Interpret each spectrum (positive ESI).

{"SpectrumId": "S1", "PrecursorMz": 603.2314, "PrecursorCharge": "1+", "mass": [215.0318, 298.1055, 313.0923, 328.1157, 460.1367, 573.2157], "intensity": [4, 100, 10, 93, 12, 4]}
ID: C31H36N2NaO9+; most likely C31H36N2O9 as [M+Na]+. No structure assigned. Elutes at 8.7 min.
Possible structures for C31H36N2O9 [M+Na]+ (probability): COc1cc2c(cc1C1C(C(=O)N3CCCC3)C(c3cc4c(c(OC)c3OC)OCO4)C1C(=O)N1CCCC1)OCO2, p=0.14 | COc1cc2c(cc1C1C(C(=O)N3CCCC3)C(c3cc4c(cc3OC)OCO4)C1C(=O)N1CCC(OC)C1)OCO2, p=0.05 | not listed, p=0.81
Annotated peaks: 460.1367 = C24H23NNaO7+ | 328.1157 = C16H19NNaO5+ | 313.0923 = C14H17O8+ | 298.1055 = C15H17NNaO4+ | 215.0318 = C10H8NaO4+

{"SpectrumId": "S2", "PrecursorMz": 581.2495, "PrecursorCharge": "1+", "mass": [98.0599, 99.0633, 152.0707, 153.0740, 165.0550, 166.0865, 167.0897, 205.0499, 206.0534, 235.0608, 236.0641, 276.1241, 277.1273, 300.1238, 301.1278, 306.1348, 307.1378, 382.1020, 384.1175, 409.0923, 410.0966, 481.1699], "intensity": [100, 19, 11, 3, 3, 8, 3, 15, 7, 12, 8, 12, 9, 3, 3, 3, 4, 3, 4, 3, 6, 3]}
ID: [M+H]+ of C31H36N2O9; a weak lead is COc1cc2c(cc1C1C(C(=O)N3CCCC3)C(c3cc4c(c(OC)c3OC)OCO4)C1C(=O)N1CCCC1)OCO2 or something close to it. Elutes at 8.7 min.
Possible structures for C31H36N2O9 [M+H]+ (probability): COc1cc2c(cc1C1C(C(=O)N3CCCC3)C(c3cc4c(c(OC)c3OC)OCO4)C1C(=O)N1CCCC1)OCO2, p=0.26 | not listed, p=0.74
Annotated peaks: 277.1273 = C12H21O7+ | 235.0608 = C12H11O5+ | 205.0499 = C11H9O4+ | 166.0865 = C9H12NO2+ | 152.0707 = C8H10NO2+ | 98.0599 = C5H8NO+

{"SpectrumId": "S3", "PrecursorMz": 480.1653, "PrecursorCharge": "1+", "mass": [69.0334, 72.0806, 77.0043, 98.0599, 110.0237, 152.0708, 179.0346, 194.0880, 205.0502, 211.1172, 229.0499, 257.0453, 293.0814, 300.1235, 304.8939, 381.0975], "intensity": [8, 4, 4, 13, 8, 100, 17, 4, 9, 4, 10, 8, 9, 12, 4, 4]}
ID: By mass alone: 152.0708 C8H10NO2+, 110.0237 C5H4NO2+, 98.0599 C5H8NO+, 69.0334 C4H5O+. Elutes at 8.7 min.

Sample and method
Organism or sample type: Piper
Acquired on: Orbitrap ID-X
Study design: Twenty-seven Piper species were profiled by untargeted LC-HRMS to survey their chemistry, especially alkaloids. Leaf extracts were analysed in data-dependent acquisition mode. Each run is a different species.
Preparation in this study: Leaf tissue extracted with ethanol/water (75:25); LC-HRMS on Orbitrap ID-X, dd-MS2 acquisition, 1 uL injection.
Material: leaf
Extract: ethanol/water 75:25
Method: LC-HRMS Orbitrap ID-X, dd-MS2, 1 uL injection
Dataset: Piper Plants LC-HRMS Screening
